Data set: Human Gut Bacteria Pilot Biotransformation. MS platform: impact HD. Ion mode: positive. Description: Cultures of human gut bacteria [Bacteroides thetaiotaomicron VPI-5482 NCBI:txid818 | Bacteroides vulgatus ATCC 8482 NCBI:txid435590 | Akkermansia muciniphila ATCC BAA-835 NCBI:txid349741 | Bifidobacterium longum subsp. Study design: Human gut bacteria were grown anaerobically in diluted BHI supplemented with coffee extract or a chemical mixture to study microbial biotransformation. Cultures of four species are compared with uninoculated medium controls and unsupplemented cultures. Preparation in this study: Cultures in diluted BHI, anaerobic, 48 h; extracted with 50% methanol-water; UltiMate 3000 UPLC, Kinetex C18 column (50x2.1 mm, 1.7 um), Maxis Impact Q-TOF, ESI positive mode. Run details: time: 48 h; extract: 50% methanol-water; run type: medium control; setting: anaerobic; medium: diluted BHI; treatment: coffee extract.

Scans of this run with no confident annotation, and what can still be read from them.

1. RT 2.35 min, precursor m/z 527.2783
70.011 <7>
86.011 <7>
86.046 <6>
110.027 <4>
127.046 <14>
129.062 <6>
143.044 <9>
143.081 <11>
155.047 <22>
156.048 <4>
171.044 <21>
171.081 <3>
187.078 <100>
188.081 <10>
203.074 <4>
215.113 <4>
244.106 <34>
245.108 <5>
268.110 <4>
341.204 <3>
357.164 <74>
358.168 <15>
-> By mass alone: 143.081 C6H11N2O2+, 143.044 C5H7N2O3+. Formula: undetermined. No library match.

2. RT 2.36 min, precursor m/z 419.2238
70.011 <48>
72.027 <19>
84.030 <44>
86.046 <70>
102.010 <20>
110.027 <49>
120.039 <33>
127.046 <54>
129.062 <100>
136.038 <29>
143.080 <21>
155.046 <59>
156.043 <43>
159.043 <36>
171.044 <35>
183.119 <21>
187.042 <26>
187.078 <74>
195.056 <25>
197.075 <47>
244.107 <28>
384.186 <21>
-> Mass differences fit H2O + NH3 to 384.186. Formula: undetermined. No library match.

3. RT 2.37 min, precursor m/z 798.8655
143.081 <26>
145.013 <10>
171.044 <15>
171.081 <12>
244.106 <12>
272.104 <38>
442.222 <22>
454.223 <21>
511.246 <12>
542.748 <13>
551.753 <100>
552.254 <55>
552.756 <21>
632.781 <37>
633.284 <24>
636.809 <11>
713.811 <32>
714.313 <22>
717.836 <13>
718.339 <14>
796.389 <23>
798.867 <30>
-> Mass differences fit C6H10O5 to 636.809. By mass alone: 143.081 C6H11N2O2+. Formula: undetermined. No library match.

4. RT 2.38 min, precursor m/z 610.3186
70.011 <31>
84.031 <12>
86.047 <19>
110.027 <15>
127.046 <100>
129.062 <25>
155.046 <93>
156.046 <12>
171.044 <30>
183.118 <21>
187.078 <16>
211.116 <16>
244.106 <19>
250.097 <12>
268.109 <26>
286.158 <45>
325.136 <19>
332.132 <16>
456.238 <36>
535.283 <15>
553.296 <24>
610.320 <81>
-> Mass differences fit C2H5NO2 to 535.283. Formula: undetermined. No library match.

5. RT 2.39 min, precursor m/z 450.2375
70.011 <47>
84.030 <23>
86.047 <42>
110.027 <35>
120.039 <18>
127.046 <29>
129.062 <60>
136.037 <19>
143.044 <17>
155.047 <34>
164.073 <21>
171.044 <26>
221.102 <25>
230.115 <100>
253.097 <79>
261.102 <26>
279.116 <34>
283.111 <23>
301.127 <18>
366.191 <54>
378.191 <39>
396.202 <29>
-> By mass alone: 143.044 C5H7N2O3+. Formula: undetermined. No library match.

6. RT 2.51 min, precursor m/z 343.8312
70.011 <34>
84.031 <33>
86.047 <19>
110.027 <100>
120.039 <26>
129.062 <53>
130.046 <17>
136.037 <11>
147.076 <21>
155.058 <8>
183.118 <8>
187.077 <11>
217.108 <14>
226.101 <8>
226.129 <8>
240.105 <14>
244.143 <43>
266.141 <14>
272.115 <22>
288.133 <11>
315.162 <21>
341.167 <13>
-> Formula: undetermined. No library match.

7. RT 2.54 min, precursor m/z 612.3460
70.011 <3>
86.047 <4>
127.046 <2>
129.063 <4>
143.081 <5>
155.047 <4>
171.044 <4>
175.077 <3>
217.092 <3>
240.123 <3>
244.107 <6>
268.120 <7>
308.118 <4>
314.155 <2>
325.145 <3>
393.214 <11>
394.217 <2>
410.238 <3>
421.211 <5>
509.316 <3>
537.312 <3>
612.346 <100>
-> Mass differences fit C2H5NO2 to 537.312. By mass alone: 143.081 C6H11N2O2+. Formula: undetermined. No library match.

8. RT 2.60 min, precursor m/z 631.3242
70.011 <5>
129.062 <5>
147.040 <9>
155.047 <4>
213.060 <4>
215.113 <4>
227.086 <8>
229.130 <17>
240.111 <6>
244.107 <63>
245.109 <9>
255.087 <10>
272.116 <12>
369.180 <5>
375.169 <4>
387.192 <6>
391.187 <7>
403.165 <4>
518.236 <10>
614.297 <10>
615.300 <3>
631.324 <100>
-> Mass differences fit NH3 to 614.297. Formula: undetermined. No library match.

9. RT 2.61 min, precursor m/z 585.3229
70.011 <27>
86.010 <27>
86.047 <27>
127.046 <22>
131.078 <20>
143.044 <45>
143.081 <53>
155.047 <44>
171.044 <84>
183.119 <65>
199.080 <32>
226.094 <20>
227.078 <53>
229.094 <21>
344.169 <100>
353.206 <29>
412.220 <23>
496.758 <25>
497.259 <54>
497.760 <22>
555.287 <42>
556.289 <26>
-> By mass alone: 143.081 C6H11N2O2+, 143.044 C5H7N2O3+. Formula: undetermined. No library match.

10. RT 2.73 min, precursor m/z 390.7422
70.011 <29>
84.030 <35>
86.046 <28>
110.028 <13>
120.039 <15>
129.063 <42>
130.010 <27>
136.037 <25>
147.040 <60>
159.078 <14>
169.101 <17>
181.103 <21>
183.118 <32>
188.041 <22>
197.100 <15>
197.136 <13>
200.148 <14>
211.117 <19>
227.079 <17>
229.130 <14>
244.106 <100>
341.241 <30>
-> By mass alone: 169.101 C13H13+. Formula: undetermined. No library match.

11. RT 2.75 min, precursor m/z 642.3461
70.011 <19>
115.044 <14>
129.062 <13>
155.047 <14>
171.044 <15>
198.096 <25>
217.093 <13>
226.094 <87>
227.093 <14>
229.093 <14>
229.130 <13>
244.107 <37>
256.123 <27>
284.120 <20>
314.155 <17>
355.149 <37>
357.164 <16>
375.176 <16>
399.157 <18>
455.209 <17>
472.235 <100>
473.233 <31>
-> Formula: undetermined. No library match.

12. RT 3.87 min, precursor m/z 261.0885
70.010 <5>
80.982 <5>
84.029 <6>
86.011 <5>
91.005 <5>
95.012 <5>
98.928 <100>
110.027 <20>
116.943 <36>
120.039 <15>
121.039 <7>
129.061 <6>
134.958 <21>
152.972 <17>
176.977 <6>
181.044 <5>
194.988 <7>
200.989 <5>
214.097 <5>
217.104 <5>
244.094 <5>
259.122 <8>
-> Reads as inorganic or metal-containing ion. This scan alone may not settle the call.

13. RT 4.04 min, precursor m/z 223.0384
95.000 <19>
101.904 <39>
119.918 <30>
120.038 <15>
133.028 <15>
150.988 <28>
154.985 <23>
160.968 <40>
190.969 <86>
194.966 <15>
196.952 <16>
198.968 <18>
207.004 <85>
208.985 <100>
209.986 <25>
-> Reads as inorganic or metal-containing ion.

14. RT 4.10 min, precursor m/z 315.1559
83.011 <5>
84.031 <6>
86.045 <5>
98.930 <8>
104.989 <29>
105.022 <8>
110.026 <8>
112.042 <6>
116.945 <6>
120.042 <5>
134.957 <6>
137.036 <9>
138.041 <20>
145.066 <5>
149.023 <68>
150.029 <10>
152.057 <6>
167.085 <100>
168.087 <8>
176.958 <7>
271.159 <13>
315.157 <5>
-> Formula candidates: C14H23N2O6+ 0.21. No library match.

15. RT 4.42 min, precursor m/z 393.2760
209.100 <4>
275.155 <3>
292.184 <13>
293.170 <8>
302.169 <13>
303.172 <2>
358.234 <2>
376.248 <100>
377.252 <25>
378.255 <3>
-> Mass differences fit NH3 to 376.248. Formula candidates: C20H38N2NaO4+ 0.59; C22H37N2O4+ 0.38. Top candidate: [M+Na]+ of C20H38N2O4. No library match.

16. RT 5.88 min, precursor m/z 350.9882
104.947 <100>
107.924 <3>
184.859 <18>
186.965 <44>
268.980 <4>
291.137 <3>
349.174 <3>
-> Reads as inorganic or metal-containing ion.

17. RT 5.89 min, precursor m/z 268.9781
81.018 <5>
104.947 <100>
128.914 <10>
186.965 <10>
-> Reads as inorganic or metal-containing ion.

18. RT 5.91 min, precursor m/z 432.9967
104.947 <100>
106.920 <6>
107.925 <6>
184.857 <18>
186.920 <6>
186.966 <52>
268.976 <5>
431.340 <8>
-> Reads as inorganic or metal-containing ion.

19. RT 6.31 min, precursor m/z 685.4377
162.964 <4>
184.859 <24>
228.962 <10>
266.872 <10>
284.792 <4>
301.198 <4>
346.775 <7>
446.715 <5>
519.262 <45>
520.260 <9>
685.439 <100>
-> Composition C42H63NaO4P+; not identified further. This ion alone may not settle the call.

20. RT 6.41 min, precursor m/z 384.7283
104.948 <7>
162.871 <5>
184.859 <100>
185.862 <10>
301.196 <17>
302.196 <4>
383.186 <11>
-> Reads as inorganic or metal-containing ion.

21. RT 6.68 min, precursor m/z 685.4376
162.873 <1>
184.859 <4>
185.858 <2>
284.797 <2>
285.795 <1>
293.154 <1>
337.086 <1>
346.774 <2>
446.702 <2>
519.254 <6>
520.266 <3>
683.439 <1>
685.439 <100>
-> Best ion formula, uncertain: C42H63NaO4P+. This ion alone may not settle the call.

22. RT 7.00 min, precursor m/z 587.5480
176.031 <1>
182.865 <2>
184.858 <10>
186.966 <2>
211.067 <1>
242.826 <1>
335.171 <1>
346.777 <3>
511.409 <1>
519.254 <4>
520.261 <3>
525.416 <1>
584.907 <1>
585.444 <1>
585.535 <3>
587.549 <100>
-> Reads as inorganic or metal-containing ion.
